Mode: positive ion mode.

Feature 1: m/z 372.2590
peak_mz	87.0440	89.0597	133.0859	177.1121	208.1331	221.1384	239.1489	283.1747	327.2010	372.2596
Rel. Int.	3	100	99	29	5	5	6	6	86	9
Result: Small ions: 133.0859 C6H13O3+, 89.0597 C4H9O2+. Often a marker: 133.0859 (polyethylene glycol unit), 89.0597 (polyethylene glycol unit); isomers are possible. Elutes at 3.4 min.

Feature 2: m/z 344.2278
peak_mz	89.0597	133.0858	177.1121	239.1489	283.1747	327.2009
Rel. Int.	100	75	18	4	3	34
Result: Small ions: 89.0597 C4H9O2+. Often a marker: 89.0597 (polyethylene glycol unit); isomers are possible. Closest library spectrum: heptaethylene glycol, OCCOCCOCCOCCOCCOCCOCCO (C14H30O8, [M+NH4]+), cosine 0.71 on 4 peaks; too weak to name it. Elutes at 3.4 min.

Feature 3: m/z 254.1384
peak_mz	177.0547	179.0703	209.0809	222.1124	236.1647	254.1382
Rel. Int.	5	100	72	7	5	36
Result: No confident match or formula. Elutes at 3.3 min.

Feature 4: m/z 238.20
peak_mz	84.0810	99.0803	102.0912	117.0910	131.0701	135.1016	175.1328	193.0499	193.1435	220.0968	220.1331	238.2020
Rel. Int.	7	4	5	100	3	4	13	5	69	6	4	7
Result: Not annotated. Elutes at 3.4 min.

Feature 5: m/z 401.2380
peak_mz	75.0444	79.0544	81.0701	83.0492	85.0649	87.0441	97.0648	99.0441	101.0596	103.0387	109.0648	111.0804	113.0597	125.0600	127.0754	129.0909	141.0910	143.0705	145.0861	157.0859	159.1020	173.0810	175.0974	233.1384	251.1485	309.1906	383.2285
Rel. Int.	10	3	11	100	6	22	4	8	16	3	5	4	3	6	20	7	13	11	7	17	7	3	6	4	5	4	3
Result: Small ions: 159.1020 C8H15O3+, 157.0859 C8H13O3+, 145.0861 C7H13O3+, 143.0705 C7H11O3+, 141.0910 C8H13O2+, 129.0909 C7H13O2+, 127.0754 C7H11O2+, 125.0600 C7H9O2+, 109.0648 C7H9O+, 99.0441 C5H7O2+, 87.0441 C4H7O2+, 85.0649 C5H9O+, 83.0492 C5H7O+, 81.0701 C6H9+, 75.0444 C3H7O2+. Elutes at 3.3 min.

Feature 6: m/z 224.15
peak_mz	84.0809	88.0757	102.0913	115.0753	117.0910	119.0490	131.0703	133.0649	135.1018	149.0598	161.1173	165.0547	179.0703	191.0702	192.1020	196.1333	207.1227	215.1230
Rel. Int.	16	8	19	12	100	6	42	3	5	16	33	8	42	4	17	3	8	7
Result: Small ions: 161.1173 C8H17O3+, 117.0910 C6H13O2+, 102.0913 C5H12NO+, 88.0757 C4H10NO+. Elutes at 3.3 min.

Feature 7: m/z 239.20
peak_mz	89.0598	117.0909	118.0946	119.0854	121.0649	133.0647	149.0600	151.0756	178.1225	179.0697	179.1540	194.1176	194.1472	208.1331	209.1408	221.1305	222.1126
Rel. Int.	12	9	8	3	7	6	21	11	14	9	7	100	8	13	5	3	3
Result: Small ions: 89.0598 C4H9O2+. Elutes at 3.3 min.

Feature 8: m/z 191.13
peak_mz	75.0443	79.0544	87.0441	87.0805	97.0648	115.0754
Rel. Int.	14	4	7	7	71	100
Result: No confident match or formula. Elutes at 3.3 min.

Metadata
Source given for the study: environmental samples
Mass spectrometer: Q Exactive
Preparation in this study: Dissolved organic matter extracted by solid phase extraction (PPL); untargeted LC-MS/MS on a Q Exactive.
Sample: setting: coral reef incubation experiment; material: coral reef dissolved organic matter (PPL extract); extract: solid phase extraction PPL
Project: Coral reef DOM - REACTOME Hawaii 2017
Tags: Coral, Incubation, Marine DOM
